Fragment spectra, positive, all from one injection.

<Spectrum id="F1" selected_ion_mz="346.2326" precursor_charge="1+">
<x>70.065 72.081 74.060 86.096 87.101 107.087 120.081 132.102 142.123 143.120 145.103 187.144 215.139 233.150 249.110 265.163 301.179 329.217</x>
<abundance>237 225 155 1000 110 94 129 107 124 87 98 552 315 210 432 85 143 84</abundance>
<label>"C4H8N+" "C4H10N+" "C3H8NO+" "C5H12N+" "" "C8H11+" "C8H10N+" "C6H14NO2+" "C8H16NO+" "" "" "C9H19N2O2+ loss of C7H13NO3" "C10H19N2O3+ loss of C6H13NO2" "C10H21N2O4+ loss of C6H11NO" "" "" "" ""</label>
</Spectrum>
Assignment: [M+H]+ of C16H31N3O5; a weak lead is Thr-Leu-Ile, CCC(C)C(NC(=O)C(CC(C)C)NC(=O)C(N)C(C)O)C(=O)O or something close to it. This scan alone may not settle the call. Confidence 0.51. It comes off at 2.3 min.

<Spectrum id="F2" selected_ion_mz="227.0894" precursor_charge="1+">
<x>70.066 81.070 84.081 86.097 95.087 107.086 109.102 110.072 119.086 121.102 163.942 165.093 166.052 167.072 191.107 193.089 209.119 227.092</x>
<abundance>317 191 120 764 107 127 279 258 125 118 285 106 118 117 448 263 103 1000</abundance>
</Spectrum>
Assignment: Low-mass fragments fit 95.087 C7H11+, 84.081 C5H10N+, 81.070 C6H9+, 70.066 C4H8N+. It comes off at 2.3 min.

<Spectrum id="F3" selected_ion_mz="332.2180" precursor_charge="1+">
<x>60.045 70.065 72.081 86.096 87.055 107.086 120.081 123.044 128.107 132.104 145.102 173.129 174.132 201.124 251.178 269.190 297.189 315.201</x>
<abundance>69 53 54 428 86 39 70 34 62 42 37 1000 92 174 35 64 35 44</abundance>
<label>"C2H6NO+" "C4H8N+" "C4H10N+" "C5H12N+" "C3H7N2O+" "" "C8H10N+" "" "C7H14NO+" "" "" "C8H17N2O2+ loss of C7H13NO3" "" "C9H17N2O3+ loss of C6H13NO2" "" "" "" ""</label>
</Spectrum>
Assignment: [M+H]+ of C15H29N3O5; a weak lead is Ser-Ile-Leu, CCC(C)C(NC(=O)C(N)CO)C(=O)NC(CC(C)C)C(=O)O or something close to it. Confidence 0.51. It comes off at 2.2 min.

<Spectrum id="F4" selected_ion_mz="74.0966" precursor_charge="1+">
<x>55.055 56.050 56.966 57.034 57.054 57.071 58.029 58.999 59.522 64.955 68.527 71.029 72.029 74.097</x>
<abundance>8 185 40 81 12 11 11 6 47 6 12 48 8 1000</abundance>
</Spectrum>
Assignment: Ion formula probably C4H12N+. It comes off at 2.2 min.

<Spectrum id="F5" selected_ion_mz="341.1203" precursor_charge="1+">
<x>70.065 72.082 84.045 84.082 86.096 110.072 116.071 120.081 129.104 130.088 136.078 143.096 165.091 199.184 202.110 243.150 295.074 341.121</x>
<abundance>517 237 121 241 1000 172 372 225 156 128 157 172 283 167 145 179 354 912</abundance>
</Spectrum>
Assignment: Low-mass fragments fit 120.081 C8H10N+, 116.071 C5H10NO2+, 86.096 C5H12N+, 84.082 C5H10N+, 84.045 C4H6NO+, 72.082 C4H10N+, 70.065 C4H8N+. It comes off at 2.2 min.

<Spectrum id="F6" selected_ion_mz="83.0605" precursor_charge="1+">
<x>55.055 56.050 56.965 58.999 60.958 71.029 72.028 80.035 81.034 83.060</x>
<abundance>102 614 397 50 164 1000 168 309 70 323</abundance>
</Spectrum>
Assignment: Ion formula C4H7N2+; adduct and structure open. This scan alone may not settle the call. Much of the strong signal is not assigned to this ion. It comes off at 2.1 min.

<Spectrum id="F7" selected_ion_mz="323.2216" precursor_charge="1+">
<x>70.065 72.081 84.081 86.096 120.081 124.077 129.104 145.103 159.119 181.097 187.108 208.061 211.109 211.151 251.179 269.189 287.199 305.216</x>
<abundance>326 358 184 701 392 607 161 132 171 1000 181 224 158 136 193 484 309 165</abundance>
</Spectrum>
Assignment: Precursor loses 2 H2O to 287.199, 3 H2O to 269.189. Low-mass fragments fit 120.081 C8H10N+, 86.096 C5H12N+, 84.081 C5H10N+, 72.081 C4H10N+, 70.065 C4H8N+. It comes off at 2.2 min.

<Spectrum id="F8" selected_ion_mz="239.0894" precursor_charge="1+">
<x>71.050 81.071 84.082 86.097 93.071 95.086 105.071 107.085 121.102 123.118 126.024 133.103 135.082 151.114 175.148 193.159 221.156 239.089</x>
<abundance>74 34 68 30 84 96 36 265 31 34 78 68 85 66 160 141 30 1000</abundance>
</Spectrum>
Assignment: Low-mass fragments fit 107.085 C8H11+, 95.086 C7H11+, 93.071 C7H9+, 86.097 C5H12N+, 84.082 C5H10N+, 81.071 C6H9+, 71.050 C4H7O+. It comes off at 2.3 min.

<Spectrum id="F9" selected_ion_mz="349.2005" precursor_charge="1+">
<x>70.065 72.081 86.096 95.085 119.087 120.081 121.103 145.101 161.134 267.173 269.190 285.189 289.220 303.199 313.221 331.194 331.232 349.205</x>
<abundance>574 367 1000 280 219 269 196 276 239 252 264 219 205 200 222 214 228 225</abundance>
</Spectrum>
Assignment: Low-mass fragments fit 145.101 C11H13+, 120.081 C8H10N+, 119.087 C9H11+, 95.085 C7H11+, 86.096 C5H12N+, 72.081 C4H10N+, 70.065 C4H8N+. It comes off at 2.3 min.

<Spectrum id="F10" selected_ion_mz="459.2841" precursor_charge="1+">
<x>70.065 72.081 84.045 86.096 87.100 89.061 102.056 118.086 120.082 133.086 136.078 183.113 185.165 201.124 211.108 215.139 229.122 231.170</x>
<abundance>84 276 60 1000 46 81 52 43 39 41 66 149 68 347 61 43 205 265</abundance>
<label>"C4H8N+" "C4H10N+" "C4H6NO+" "C5H12N+" "" "C4H9O2+" "C4H8NO2+" "C5H12NO2+" "" "C6H13O3+" "" "C9H15N2O2+" "C10H21N2O+" "C9H17N2O3+" "C10H15N2O3+" "C10H19N2O3+" "C15H17O2+" "C11H23N2O3+"</label>
</Spectrum>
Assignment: Ion formula probably C21H39N4O7+. This scan alone may not settle the call. Confidence 0.69. It comes off at 2.3 min.
Possible structures for C21H38N4O7 [M+H]+ (probability): CC(C)CC(NC(=O)C(NC(=O)C(N)CCC(=O)O)C(C)C)C(=O)NC(C(=O)O)C(C)C (in silico) 0.10; other 0.90

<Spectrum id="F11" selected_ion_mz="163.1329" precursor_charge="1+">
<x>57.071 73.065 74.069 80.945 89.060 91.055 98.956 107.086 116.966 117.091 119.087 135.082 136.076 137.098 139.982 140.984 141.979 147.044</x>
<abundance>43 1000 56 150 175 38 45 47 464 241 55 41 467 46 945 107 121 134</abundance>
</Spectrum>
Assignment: Likely Diethylene glycol diethyl ether, CCOCCOCCOCC (C8H18O3, [M+H]+). Much of the strong signal is not assigned to this ion. It comes off at 2.4 min.

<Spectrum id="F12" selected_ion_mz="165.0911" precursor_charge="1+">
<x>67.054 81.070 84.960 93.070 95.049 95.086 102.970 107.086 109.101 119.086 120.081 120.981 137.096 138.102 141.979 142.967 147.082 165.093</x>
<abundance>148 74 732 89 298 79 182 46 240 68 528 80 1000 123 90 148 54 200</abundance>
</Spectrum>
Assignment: Precursor loses CO to 137.096. Low-mass fragments fit 120.081 C8H10N+, 119.086 C9H11+, 109.101 C8H13+, 95.086 C7H11+, 93.070 C7H9+, 81.070 C6H9+, 67.054 C5H7+. It comes off at 2.2 min.

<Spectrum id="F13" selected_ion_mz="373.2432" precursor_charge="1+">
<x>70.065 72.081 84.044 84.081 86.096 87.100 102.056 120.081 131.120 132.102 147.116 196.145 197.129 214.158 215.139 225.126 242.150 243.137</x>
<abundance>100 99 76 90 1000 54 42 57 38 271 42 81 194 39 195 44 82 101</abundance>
<label>"C4H8N+" "C4H10N+" "C4H6NO+" "C5H10N+" "C5H12N+" "" "C4H8NO2+" "C8H10N+" "" "C6H14NO2+" "C11H15+" "C10H18N3O+ loss of C7H15NO4" "C10H17N2O2+ loss of C7H16N2O3" "" "C10H19N2O3+ loss of C7H14N2O2" "" "C11H20N3O3+ loss of C6H13NO2" ""</label>
</Spectrum>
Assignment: [M+H]+ of C17H32N4O5; a weak lead is Gln-Leu-Ile, CCC(C)C(NC(=O)C(CC(C)C)NC(=O)C(N)CCC(N)=O)C(=O)O or something close to it. Class: Carboxylic acids and derivatives. Confidence 0.51. It comes off at 2.3 min.

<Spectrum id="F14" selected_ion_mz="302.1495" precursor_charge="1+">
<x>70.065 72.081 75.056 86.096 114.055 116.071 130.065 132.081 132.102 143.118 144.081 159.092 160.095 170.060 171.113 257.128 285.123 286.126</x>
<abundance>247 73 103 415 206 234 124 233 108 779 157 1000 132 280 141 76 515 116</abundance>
<label>"C4H8N+" "C4H10N+" "C2H7N2O+" "C5H12N+" "C5H8NO2+ loss of C11H12N2O" "C5H10NO2+ loss of C11H10N2O" "C9H8N+ loss of C7H12N2O3" "C9H10N+ loss of C7H10N2O3" "C6H14NO2+ loss of C10H6N2O" "C7H15N2O+ loss of C9H5NO2" "C10H10N+ loss of C6H10N2O3" "C10H11N2+ loss of C6H9NO3" "" "C11H8NO+ loss of C5H12N2O2" "C8H15N2O2+ loss of C8H5NO" "C15H17N2O2+ loss of CH3NO" "C16H17N2O3+ loss of NH3" ""</label>
</Spectrum>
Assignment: Likely trp-pro, NC(Cc1c[nH]c2ccccc12)C(=O)N1CCCC1C(=O)O or a close isomer (C16H19N3O3, [M+H]+). Class: Carboxylic acids and derivatives. Confidence 0.80. It comes off at 2.2 min.
Possible structures for C16H19N3O3 [M+H]+ (probability): trp-pro, NC(Cc1c[nH]c2ccccc12)C(=O)N1CCCC1C(=O)O 0.80; other 0.20

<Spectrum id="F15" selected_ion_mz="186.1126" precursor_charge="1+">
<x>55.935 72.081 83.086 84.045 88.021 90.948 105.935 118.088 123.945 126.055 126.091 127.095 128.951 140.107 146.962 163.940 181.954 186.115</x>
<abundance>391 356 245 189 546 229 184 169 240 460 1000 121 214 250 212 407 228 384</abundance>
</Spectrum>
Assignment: Likely formula C9H15NO3 ([M+H]+, ion C9H16NO3+). It comes off at 2.3 min.

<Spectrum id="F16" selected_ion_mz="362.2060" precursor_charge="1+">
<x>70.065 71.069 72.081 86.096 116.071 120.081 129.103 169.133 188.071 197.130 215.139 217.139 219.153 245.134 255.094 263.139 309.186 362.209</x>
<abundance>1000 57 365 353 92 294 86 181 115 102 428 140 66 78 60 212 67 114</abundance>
<label>"C4H8N+" "" "C4H10N+" "C5H12N+" "C5H10NO2+" "C8H10N+" "C6H13N2O+" "C9H17N2O+ loss of C10H11NO3" "C11H10NO2+ loss of C8H18N2O2" "C10H17N2O2+ loss of C9H11NO2" "C10H19N2O3+ loss of C9H9NO" "" "" "" "" "C14H19N2O3+ loss of C5H9NO" "" "C19H28N3O4+ (precursor)"</label>
</Spectrum>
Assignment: Likely formula C19H27N3O4 ([M+H]+, ion C19H28N3O4+). Confidence 0.80. It comes off at 2.3 min.
Possible structures for C19H27N3O4 [M+H]+ (probability): Pro-Phe-Val, CC(C)C(NC(=O)C(Cc1ccccc1)NC(=O)C1CCCN1)C(=O)O 0.09; Phe-Pro-Val, CC(C)C(NC(=O)C1CCCN1C(=O)C(N)Cc1ccccc1)C(=O)O 0.03; other 0.88

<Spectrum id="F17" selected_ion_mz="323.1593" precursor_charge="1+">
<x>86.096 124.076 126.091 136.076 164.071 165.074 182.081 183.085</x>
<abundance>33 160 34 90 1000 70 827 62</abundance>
<label>"" "C7H10NO+ loss of C9H13NO4" "" "C8H10NO+ loss of C8H13NO4" "C9H10NO2+ loss of C7H13NO3" "" "C9H12NO3+ loss of C7H11NO2" ""</label>
</Spectrum>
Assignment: Ion formula probably C16H23N2O5+. Confidence 0.51. It comes off at 2.4 min.

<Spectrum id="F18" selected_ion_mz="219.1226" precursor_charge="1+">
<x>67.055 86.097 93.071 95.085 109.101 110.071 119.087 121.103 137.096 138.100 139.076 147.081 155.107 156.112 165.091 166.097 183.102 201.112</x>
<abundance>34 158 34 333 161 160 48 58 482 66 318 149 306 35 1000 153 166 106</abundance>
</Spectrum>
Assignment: Precursor loses H2O to 201.112, 2 H2O to 183.102, 3 H2O to 165.091, CH2O2 + H2O to 155.107. Low-mass fragments fit 109.101 C8H13+, 95.085 C7H11+, 86.097 C5H12N+. Tentative formulas, best first: C11H15N4O+, score 0.25. It comes off at 2.2 min.

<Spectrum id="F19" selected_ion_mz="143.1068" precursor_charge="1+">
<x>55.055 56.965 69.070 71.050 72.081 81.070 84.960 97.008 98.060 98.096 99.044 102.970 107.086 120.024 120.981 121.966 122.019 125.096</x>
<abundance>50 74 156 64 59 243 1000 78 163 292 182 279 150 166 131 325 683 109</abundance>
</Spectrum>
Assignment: Likely formula C8H14O2 ([M+H]+, ion C8H15O2+). Much of the strong signal is not assigned to this ion. It comes off at 2.1 min.

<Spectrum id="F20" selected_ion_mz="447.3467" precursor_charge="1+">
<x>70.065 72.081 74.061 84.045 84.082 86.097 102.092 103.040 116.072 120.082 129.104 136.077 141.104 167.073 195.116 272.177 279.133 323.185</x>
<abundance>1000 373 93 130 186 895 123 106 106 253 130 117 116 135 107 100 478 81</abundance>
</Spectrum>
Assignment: Low-mass fragments fit 116.072 C5H10NO2+, 102.092 C5H12NO+, 86.097 C5H12N+, 84.082 C5H10N+, 84.045 C4H6NO+, 74.061 C3H8NO+, 72.081 C4H10N+, 70.065 C4H8N+. It comes off at 2.2 min.

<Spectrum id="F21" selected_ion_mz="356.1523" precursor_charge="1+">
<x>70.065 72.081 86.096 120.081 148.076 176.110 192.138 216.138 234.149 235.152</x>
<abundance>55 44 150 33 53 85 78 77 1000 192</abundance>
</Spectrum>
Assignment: Tentative formulas, best first: C17H26NO5S+, score 0.59. Top candidate: [M+H]+ of C17H25NO5S. If C17H26NO5S+: main product ions: 234.149 C14H20NO2+, 216.138 C14H18NO+, 192.138 C12H18NO+, 176.110 C8H18NOS+, 148.076 C9H10NO+, 86.096 C5H12N+, 72.081 C4H10N+, 70.065 C4H8N+. It comes off at 2.4 min.

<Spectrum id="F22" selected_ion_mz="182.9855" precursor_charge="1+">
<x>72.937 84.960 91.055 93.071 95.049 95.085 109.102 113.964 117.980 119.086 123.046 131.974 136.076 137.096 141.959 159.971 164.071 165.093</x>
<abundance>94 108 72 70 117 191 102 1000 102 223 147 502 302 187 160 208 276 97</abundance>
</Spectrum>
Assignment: Probably not a sample metabolite as such: iron adduct ion, FeC5H7N2O2+. This scan alone may not settle the call. Confidence 0.93. It comes off at 2.4 min.

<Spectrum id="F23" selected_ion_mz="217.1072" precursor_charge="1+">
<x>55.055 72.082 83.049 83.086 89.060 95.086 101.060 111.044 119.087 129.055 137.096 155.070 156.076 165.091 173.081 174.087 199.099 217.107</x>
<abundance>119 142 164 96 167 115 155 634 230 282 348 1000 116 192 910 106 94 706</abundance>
<label>"C4H7+ loss of C6H10O5" "" "C5H7O+ loss of C5H10O4" "C6H11+ loss of C4H6O5" "C4H9O2+ loss of C6H8O3" "C7H11+ loss of C3H6O5" "C5H9O2+ loss of C5H8O3" "C6H7O2+ loss of C4H10O3" "" "C6H9O3+ loss of C4H8O2" "C9H13O+ loss of CH4O4" "C8H11O3+ loss of C2H6O2" "" "" "C8H13O4+ loss of C2H4O" "" "" "C10H17O5+ (precursor)"</label>
</Spectrum>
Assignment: Ion formula probably C10H17O5+. Confidence 0.66. It comes off at 2.3 min.
Possible structures (probability): Lactone G (AA-DEG), O=C1CCCCC(=O)OCCOCCO1 as [M+H]+ 0.12; bis(2-hydroxyethyl) hexanedioate, O=C(CCCCC(=O)OCCO)OCCO as [M+H-H2O]+ 0.04; other 0.84

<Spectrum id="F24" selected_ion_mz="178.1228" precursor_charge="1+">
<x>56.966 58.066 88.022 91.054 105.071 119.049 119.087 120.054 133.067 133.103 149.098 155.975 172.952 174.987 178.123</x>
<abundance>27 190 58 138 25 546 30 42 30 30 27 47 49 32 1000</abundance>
<label>"" "C3H8N+ loss of C8H8O" "" "C7H7+ loss of C4H9NO" "C8H9+ loss of C3H7NO" "C8H7O+ loss of C3H9N" "C9H11+ loss of C2H5NO" "" "" "" "" "" "" "" "C11H16NO+ (precursor)"</label>
</Spectrum>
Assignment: Likely formula C11H15NO ([M+H]+, ion C11H16NO+). This scan alone may not settle the call. Confidence 0.91. It comes off at 2.3 min.

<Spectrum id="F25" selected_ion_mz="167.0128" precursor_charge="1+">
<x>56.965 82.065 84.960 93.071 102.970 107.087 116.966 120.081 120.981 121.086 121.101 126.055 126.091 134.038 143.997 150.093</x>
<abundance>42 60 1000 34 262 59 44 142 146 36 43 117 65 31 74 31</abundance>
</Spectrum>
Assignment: Probably not a sample metabolite as such: calcium adduct ion, CaC5H7N2O2+. This scan alone may not settle the call. Confidence 0.87. It comes off at 2.3 min.

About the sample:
Organism: Mus musculus
Mass spectrometer: Q-Exactive
Preparation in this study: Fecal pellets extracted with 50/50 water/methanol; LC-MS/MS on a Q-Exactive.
Latitude and longitude as deposited: 32.84 N, 117.26 W
Medium: high-fat diet
Cage: 12
Genotype: LDLR knockout
Treatment: room air control
Time: collection 5
Setting: On counter
Extract: 50/50 water/methanol
Dose: 4 weeks
Material: feces
Data set: Mouse Fecal Metabolites
